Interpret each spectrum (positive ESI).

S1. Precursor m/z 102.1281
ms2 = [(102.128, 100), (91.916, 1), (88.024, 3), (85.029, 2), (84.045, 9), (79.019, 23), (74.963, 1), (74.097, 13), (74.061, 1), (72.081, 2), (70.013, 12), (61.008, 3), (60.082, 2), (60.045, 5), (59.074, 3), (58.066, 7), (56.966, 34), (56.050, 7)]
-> Tentative composition C6H16N+. A better scan would help confirm this. tR 3.4 min.

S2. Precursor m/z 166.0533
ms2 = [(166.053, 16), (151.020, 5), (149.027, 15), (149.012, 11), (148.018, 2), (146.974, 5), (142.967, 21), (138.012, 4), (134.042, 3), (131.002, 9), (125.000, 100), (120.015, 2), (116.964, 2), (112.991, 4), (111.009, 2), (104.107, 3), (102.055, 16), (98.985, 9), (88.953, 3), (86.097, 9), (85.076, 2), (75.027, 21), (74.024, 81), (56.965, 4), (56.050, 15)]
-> Ion formula C5H12NO3S+; adduct and structure open. tR 3.4 min.

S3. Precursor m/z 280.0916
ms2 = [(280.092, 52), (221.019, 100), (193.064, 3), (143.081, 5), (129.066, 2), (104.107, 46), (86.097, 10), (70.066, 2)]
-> Likely Glycero-3-phosphocholine, C[N+](C)(C)CCOP(=O)([O-])OCC(O)CO (C8H20NO6P, [M+Na]+). (p = 0.83). tR 3.4 min.
Structure candidates for C8H20NO6P [M+Na]+, most likely first: Glycero-3-phosphocholine, C[N+](C)(C)CCOP(=O)([O-])OCC(O)CO (83%); not listed (17%)
Peaks: m/z 86.097 C5H12N+ (C3H8NaO6P lost); m/z 104.107 C5H14NO+ choline; m/z 221.019 C5H11NaO6P+ (C3H9N lost); m/z 280.092 C8H20NNaO6P+ (precursor)

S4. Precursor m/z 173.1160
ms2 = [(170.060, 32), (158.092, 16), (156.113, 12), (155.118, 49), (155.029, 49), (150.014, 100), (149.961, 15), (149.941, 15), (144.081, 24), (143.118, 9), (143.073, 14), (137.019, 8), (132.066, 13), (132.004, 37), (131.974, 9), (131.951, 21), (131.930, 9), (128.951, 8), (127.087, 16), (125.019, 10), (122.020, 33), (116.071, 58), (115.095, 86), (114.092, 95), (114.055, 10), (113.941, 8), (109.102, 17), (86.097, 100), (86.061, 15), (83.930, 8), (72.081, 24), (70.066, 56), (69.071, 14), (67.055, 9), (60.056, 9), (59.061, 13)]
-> Neutral losses: CH2O2 + H2O to 109.102. Low-mass fragments fit 158.092 C6H12N3O2+, 156.113 C7H14N3O+, 127.087 C6H11N2O+, 116.071 C5H10NO2+, 114.092 C6H12NO+, 114.055 C5H8NO2+, 109.102 C8H13+, 69.071 C5H9+, 67.055 C5H7+. tR 3.4 min.

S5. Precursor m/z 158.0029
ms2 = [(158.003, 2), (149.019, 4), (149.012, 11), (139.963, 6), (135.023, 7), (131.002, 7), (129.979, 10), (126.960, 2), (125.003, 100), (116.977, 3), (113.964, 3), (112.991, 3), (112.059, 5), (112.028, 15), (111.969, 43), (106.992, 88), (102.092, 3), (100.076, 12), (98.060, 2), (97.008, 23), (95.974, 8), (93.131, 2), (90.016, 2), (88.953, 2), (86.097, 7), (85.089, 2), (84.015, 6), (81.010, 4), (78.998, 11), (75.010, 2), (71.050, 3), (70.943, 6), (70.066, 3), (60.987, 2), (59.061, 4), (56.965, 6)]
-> Unknown. tR 3.4 min.

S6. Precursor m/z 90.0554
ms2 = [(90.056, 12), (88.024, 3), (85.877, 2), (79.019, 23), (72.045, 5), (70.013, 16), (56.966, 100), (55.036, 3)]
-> Tentative composition C3H8NO2+. Much of the strong signal is not assigned to this ion. tR 3.4 min.

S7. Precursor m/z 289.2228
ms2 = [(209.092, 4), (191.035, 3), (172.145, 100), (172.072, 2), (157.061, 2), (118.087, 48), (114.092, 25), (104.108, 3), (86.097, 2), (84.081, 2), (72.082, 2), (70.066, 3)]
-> Low-mass fragments fit 172.145 C8H18N3O+, 118.087 C5H12NO2+, 114.092 C6H12NO+. Candidate ion formulas, none certain: C13H29N4O3+, score 0.33. tR 3.4 min.

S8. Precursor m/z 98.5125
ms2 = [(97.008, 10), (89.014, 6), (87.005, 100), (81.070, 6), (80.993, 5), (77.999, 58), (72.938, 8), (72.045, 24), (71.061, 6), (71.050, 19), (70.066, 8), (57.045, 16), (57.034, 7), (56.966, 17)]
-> No annotation. tR 3.4 min.

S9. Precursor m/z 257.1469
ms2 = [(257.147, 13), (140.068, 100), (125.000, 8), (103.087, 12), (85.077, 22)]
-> Low-mass fragments fit 103.087 C4H11N2O+, 85.077 C4H9N2+. tR 3.4 min.

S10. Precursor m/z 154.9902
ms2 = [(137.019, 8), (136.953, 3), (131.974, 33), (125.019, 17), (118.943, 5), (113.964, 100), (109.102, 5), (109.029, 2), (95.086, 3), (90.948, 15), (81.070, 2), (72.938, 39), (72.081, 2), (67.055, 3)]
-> Likely inorganic or metal-containing ion. (p = 0.80). tR 3.4 min.

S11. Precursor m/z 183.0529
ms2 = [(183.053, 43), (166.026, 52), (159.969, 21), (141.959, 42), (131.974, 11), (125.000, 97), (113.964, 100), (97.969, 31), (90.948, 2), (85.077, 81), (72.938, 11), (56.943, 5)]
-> Tentative composition C4H12N2O4P+. (p = 0.52). tR 3.4 min.
Structure candidates for C4H11N2O4P [M+H]+, most likely first: CC(N)=NCCOP(=O)(O)O (in silico) (12%); not listed (88%)
Peaks: m/z 85.077 C4H9N2+ (H3PO4 lost); m/z 125.000 C2H6O4P+ (C2H6N2 lost); m/z 166.026 C4H9NO4P+ (NH3 lost); m/z 183.053 C4H12N2O4P+ (precursor)

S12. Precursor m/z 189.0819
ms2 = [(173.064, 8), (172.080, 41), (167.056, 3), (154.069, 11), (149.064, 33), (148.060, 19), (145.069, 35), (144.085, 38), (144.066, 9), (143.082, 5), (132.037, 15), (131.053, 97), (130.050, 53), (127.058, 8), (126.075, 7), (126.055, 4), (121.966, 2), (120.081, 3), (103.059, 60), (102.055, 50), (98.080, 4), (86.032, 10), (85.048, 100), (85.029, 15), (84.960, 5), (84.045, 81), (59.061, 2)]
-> Low-mass fragments fit 84.045 C4H6NO+. Often a marker: 84.045 (glutamate or glutamine fragment); isomers are possible. tR 3.4 min.

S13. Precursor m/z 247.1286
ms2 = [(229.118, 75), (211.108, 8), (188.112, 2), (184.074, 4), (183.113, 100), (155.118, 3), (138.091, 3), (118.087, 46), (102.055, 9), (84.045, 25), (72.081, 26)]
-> [M+H]+ of C10H18N2O5; a weak lead is H-glu-val-oh, CC(C)C(NC(=O)C(N)CCC(=O)O)C(=O)O or something close to it. Likely class: Carboxylic acids and derivatives. (p = 0.51). tR 3.5 min.
Structure candidates for C10H18N2O5 [M+H]+, most likely first: H-glu-val-oh, CC(C)C(NC(=O)C(N)CCC(=O)O)C(=O)O (51%); gamma-glutamylvaline, CC(C)C(NC(=O)CCC(N)C(=O)O)C(=O)O (4%); not listed (45%)
Peaks: m/z 72.081 C4H10N+ (C6H9NO5 lost); m/z 84.045 C4H6NO+ (C6H13NO4 lost); m/z 102.055 C4H8NO2+ (C6H11NO3 lost); m/z 118.087 C5H12NO2+ (C5H7NO3 lost); m/z 183.113 C9H15N2O2+ (CH2O2 + H2O lost); m/z 211.108 C10H15N2O3+ (2 H2O lost); m/z 229.118 C10H17N2O4+ (H2O lost)

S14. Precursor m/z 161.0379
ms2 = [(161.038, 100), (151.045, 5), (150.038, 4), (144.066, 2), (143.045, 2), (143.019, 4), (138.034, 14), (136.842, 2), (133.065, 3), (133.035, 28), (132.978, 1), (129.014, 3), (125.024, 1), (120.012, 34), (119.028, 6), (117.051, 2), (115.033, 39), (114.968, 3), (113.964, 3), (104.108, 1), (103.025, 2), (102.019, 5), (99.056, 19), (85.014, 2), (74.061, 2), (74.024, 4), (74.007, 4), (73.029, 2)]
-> Neutral losses: C2H2O to 119.028, CH2O2 to 115.033. Low-mass fragments fit 99.056 C4H7N2O+, 74.024 C2H4NO2+, 73.029 C3H5O2+. tR 3.5 min.

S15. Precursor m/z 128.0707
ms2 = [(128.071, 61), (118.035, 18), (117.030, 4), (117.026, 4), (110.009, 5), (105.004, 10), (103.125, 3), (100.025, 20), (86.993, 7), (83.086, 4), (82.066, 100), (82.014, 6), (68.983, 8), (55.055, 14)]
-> Likely formula C6H9NO2 ([M+H]+, ion C6H10NO2+). (p = 0.83). tR 3.5 min.
Peaks: m/z 55.055 C4H7+ (C2H3NO2 lost); m/z 82.066 C5H8N+ (CH2O2 lost); m/z 128.071 C6H10NO2+ (precursor)

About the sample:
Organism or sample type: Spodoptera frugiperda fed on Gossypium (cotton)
Instrument: Q Exactive
Preparation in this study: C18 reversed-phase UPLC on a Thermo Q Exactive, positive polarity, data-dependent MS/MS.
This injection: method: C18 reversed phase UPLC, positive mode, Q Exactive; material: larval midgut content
Project: Massive Cotton pos gutcontent faeces
